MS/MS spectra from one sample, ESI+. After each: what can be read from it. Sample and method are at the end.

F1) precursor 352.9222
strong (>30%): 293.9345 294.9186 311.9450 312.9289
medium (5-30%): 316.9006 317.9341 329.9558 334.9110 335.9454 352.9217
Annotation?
Likely inorganic or metal-containing ion. Confidence 0.80. Retention 8.6 min.

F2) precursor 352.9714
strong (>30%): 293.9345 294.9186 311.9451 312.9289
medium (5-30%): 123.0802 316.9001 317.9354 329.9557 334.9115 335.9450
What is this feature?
Likely inorganic or metal-containing ion. Confidence 0.80. Retention 8.6 min.

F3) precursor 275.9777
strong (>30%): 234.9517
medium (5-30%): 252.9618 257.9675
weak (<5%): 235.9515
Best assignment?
Likely inorganic or metal-containing ion. Confidence 0.80. Retention 8.7 min.

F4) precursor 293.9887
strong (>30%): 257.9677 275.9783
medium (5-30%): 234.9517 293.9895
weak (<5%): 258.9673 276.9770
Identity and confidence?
Likely inorganic or metal-containing ion. Confidence 0.80. Retention 8.6 min.

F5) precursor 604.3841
strong (>30%): 87.0441 [C4H7O2+] 177.1274 [C12H17O+ from *Cc1cc(C)c(O)c(C(C)(C)C)c1] 207.1016 [C12H15O3+] 263.1644 [C16H23O3+ from *CCOC(=O)CCc1cc(C)c(O)c(C(C)(C)C)c1]
medium (5-30%): 121.0648 [C8H9O+] 163.0754 [C10H11O2+] 219.1384 [C14H19O2+ from *C(=O)CCc1cc(C)c(O)c(C(C)(C)C)c1]
weak (<5%): 475.2330
Annotation?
Likely Cc1cc(CCC(=O)OCCOCCOCCOC(=O)CCc2cc(C)c(O)c(C(C)(C)C)c2)cc(C(C)(C)C)c1O (C34H50O8, [M+NH4]+). Likely class: Benzene and substituted derivatives. Confidence 0.72. Retention 8.6 min.
Possible structures for C34H50O8 [M+NH4]+ (probability): Cc1cc(CCC(=O)OCCOCCOCCOC(=O)CCc2cc(C)c(O)c(C(C)(C)C)c2)cc(C(C)(C)C)c1O: 72%; not listed: 28%

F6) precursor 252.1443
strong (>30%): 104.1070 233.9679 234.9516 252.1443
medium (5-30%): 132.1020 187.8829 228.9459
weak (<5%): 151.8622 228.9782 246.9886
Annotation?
Fragments with one fitting formula: 132.1020 C6H14NO2+, 104.1070 C5H14NO+. Often a marker: 104.1070 (choline); isomers are possible. Retention 8.5 min.

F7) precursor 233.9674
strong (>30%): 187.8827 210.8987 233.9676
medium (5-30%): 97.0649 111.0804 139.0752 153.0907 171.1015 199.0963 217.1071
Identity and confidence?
Unassigned. Retention 8.8 min.

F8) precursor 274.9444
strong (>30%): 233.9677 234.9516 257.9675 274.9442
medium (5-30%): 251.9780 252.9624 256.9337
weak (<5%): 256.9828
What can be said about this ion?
Likely inorganic or metal-containing ion. Confidence 0.80. Retention 8.9 min.

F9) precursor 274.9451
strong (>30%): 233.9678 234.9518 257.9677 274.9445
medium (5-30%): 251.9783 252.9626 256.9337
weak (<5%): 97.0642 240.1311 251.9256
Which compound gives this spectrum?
Likely inorganic or metal-containing ion. Confidence 0.80. Retention 8.5 min.

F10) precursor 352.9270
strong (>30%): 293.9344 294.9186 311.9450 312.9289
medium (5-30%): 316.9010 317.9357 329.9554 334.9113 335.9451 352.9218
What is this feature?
Likely inorganic or metal-containing ion. Confidence 0.65. Retention 8.6 min.

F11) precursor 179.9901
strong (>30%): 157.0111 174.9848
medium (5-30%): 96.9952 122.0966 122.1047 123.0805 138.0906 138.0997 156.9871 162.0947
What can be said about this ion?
No annotation. Retention 8.7 min.

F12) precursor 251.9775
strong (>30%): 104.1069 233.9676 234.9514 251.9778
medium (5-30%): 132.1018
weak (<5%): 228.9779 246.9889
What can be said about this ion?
Likely inorganic or metal-containing ion. Confidence 0.80. Retention 8.9 min.

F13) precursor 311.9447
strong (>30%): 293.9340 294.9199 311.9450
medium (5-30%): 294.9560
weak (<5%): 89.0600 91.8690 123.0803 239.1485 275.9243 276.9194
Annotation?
Likely inorganic or metal-containing ion. Confidence 0.80. Retention 8.7 min.

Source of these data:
Mass spectrometer: Q Exactive
Method: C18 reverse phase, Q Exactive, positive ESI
Run type: blank
Study: Lab ETNP 2017 and 2018
Keywords: DOM, marine metabolomes
Repository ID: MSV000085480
